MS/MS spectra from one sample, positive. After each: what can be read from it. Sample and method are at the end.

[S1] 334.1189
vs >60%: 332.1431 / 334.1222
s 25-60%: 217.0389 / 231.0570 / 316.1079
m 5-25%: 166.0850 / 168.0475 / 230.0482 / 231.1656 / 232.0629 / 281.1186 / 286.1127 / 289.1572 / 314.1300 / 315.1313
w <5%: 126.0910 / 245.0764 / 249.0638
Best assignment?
Ion formula C16H17FN3O4+; adduct and structure open. A better scan would help confirm this. RT 3.3 min.

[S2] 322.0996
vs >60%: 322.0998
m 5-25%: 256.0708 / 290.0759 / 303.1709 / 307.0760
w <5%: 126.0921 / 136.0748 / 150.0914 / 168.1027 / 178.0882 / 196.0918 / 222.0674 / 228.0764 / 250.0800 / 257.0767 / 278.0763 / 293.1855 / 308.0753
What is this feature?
No confident formula. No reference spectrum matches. RT 3.7 min.

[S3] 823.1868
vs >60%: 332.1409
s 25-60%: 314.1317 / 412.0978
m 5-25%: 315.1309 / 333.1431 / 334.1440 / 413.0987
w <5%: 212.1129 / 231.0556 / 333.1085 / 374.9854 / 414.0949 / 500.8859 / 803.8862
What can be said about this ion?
Tentative composition C34H37F2N6O12S2+. RT 3.1 min.
Chance of each structure for C17H18FN3O6S [2M+H]+: sulfociprofloxacin, O=C(O)c1cn(C2CC2)c2cc(N3CCN(S(=O)(=O)O)CC3)c(F)cc2c1=O, p=30% | other, p=70%

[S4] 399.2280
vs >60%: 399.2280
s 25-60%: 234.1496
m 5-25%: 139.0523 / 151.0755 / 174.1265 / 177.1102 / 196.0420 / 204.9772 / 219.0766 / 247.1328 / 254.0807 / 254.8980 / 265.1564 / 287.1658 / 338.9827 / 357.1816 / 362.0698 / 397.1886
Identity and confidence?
Ion C23H31N2O4+, likely [M+H]+ of C23H30N2O4; structure open. RT 2.9 min.

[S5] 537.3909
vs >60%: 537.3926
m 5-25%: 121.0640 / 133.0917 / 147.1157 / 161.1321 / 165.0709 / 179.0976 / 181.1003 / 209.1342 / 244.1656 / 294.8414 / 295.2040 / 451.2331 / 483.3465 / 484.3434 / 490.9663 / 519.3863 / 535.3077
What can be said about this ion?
Tentative composition C30H53N2O6+. A better scan would help confirm this. RT 4.1 min.

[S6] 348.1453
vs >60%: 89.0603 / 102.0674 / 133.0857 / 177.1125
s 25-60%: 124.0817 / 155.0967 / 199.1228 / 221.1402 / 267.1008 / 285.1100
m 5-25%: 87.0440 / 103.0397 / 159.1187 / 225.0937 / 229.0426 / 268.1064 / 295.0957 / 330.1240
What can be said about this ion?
Tentative composition C18H22NO6+. A better scan would help confirm this. RT 3.3 min.

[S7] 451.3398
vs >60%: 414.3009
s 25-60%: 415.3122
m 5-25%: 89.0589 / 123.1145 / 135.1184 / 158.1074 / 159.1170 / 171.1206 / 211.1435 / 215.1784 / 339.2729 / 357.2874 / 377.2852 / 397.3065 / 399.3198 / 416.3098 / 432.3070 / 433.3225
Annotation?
Tentative composition C27H47O5+. A better scan would help confirm this. Some main peaks are unassigned, so the spectrum may be mixed. RT 4.6 min.

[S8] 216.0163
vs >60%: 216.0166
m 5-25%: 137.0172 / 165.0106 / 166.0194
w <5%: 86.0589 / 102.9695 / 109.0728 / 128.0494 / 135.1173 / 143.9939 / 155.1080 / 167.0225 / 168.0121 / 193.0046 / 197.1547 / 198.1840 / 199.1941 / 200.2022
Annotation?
No confident formula. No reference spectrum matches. RT 3.6 min.

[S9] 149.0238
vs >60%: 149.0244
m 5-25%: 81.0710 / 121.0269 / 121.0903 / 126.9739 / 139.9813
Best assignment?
Tentative composition C8H5O3+. A better scan would help confirm this. RT 2.8 min.

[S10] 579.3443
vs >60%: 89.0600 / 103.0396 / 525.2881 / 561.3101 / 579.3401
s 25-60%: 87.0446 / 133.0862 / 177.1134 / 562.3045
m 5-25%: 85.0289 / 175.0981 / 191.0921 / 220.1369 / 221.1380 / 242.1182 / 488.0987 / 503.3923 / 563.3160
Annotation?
Small ions: 133.0862 C6H13O3+, 103.0396 C4H7O3+, 89.0600 C4H9O2+, 87.0446 C4H7O2+, 85.0289 C4H5O2+. Possible markers: 133.0862 (polyethylene glycol unit), 89.0600 (polyethylene glycol unit). No confident formula. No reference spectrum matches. RT 3.1 min.

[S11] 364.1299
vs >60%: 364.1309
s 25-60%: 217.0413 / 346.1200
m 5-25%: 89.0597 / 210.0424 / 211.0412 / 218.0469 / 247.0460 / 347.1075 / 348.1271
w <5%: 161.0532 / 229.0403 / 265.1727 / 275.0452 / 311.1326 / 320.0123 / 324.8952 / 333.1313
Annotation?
Mass differences fit H2O to 346.1200. Small ions: 89.0597 C4H9O2+. Possible markers: 89.0597 (polyethylene glycol unit). No confident formula. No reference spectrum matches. RT 3.2 min.

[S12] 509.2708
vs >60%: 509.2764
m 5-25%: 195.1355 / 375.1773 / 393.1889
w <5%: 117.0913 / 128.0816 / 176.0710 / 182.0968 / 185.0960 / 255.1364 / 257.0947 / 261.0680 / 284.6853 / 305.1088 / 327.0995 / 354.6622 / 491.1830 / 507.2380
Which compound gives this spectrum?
Small ions: 128.0816 C5H10N3O+, 117.0913 C6H13O2+. No confident formula. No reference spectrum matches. RT 3.4 min.

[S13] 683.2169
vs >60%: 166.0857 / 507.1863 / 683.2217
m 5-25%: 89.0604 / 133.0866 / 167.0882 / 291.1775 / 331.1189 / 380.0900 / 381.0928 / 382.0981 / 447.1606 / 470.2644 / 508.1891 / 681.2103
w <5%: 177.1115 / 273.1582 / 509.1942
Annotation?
Mass differences fit C6H8O6 to 507.1863. Small ions: 133.0866 C6H13O3+, 89.0604 C4H9O2+. Possible markers: 89.0604 (polyethylene glycol unit). No confident formula. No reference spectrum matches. RT 4.0 min.

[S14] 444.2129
vs >60%: 225.0930 / 318.1695 [C18H24NO4+] / 427.1881 [C23H27N2O6+ (loss of NH3)]
s 25-60%: 89.0594 / 218.0793 / 273.1263 / 442.2487
m 5-25%: 103.0878 / 177.1066 / 207.0808 [C15H11O+] / 267.0971 [C12H15N2O5+] / 274.1495 / 285.1114 / 319.1690 [C22H23O2+] / 405.2935 / 428.1894 / 437.2419 / 442.2032
Which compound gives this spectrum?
Tentative composition C23H30N3O6+. RT 3.4 min.

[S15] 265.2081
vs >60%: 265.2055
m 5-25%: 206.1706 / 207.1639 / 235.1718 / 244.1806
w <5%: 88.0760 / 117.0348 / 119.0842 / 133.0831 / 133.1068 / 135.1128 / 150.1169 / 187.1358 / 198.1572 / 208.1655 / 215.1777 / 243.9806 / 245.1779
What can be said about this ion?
No confident formula. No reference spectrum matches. RT 3.3 min.

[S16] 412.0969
vs >60%: 332.1407 [C17H19FN3O3+ from *N1CCN(c2cc3c(cc2F)c(=O)c(C(=O)O)cn3C2CC2)CC1]
s 25-60%: 231.0563 / 314.1302 [C17H17FN3O2+ (loss of H2O4S)]
m 5-25%: 315.1334 / 333.1441 / 412.0986 [C17H19FN3O6S+ precursor]
w <5%: 203.0627 / 232.0617 / 294.1182 / 312.1362 / 316.1352 / 332.0635 / 334.1464
What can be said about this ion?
[M+H]+ of C17H18FN3O6S, probably sulfociprofloxacin, O=C(O)c1cn(C2CC2)c2cc(N3CCN(S(=O)(=O)O)CC3)c(F)cc2c1=O. Class: Quinolines and derivatives. RT 3.1 min.
Chance of each structure for C17H18FN3O6S [M+H]+: sulfociprofloxacin, O=C(O)c1cn(C2CC2)c2cc(N3CCN(S(=O)(=O)O)CC3)c(F)cc2c1=O, p=77% | other, p=23%

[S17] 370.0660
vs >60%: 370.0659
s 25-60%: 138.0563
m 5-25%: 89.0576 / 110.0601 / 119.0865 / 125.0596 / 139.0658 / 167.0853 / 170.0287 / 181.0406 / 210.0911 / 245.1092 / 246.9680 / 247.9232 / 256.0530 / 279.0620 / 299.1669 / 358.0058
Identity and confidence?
Tentative composition C15H14F2N3O4S+. A better scan would help confirm this. RT 2.9 min.

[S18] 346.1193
vs >60%: 346.1206 [C17H17FN3O4+ precursor]
s 25-60%: 217.0405 / 328.1101 [C17H15FN3O3+ (loss of H2O)]
m 5-25%: 258.0655 / 287.0682 / 329.1096
w <5%: 161.0550 [C5H9N2O4+] / 162.1077 / 188.0416 / 189.0459 / 216.0317 / 218.0478 / 231.0553 / 231.0824 [C14H12FO2+] / 235.0522 [C11H8FN2O3+] / 259.0806 / 286.0646 / 330.1201
Identity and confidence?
[M+H]+ of C17H16FN3O4; best candidate, uncertain: 3-oxociprofloxacin, O=C1CN(c2cc3c(cc2F)c(=O)c(C(=O)O)cn3C2CC2)CCN1. Class: Quinolines and derivatives. RT 3.5 min.
Chance of each structure for C17H16FN3O4 [M+H]+: 3-oxociprofloxacin, O=C1CN(c2cc3c(cc2F)c(=O)c(C(=O)O)cn3C2CC2)CCN1, p=70% | other, p=30%

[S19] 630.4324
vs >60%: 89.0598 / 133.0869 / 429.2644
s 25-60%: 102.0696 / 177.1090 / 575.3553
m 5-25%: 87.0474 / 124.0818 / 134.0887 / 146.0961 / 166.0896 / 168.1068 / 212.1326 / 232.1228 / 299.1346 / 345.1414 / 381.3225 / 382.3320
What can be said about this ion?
Small ions: 146.0961 C10H12N+, 133.0869 C6H13O3+, 89.0598 C4H9O2+. Possible markers: 133.0869 (polyethylene glycol unit), 89.0598 (polyethylene glycol unit). No confident formula. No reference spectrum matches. RT 4.6 min.

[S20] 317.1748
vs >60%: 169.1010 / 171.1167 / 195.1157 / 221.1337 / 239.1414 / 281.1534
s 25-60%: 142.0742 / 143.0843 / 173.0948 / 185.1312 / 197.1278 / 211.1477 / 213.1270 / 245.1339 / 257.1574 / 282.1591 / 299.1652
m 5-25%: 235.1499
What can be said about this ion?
Tentative composition C19H25O4+. This spectrum alone may not be enough to confirm it. RT 3.4 min.

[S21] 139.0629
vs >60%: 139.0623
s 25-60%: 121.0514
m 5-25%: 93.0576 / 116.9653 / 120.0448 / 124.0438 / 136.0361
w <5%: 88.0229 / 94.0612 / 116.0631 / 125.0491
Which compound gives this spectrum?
Mass differences fit H2O to 121.0514, CH2O2 to 93.0576. No confident formula. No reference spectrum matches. RT 3.6 min.

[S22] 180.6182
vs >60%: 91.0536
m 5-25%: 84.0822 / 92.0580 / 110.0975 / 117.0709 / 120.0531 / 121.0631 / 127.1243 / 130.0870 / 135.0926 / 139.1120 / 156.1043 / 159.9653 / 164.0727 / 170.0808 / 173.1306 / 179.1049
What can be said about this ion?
No confident formula. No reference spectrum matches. RT 2.6 min.

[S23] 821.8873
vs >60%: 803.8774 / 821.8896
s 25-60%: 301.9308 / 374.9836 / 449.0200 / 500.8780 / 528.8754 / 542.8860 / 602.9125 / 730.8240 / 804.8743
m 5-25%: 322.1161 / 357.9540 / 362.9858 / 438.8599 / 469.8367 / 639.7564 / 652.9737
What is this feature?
Mass differences fit H2O to 803.8774, C3H9NO2 to 730.8240. No confident formula. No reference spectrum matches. RT 2.4 min.

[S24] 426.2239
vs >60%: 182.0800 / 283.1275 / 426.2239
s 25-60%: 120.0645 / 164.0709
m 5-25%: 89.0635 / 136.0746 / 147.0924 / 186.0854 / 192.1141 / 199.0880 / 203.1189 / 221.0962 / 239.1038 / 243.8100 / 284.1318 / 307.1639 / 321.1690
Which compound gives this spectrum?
Small ions: 147.0924 C9H11N2+. No confident formula. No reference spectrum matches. RT 2.8 min.

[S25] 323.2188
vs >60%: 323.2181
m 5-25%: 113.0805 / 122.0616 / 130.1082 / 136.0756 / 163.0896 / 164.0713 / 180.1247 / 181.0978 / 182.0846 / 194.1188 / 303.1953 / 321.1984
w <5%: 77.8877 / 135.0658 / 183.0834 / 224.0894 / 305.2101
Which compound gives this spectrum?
No confident formula. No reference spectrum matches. RT 2.8 min.

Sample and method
Organism: Homo sapiens
Instrument: maXis impact HD
Study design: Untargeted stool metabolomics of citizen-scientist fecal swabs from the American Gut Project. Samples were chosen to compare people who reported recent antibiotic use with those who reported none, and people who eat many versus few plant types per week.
Extract: 90% ethanol-water
Material: stool (fecal swab)
Method: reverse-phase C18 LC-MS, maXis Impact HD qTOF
Project: American Gut Phase 1 - Metabolomics
Repository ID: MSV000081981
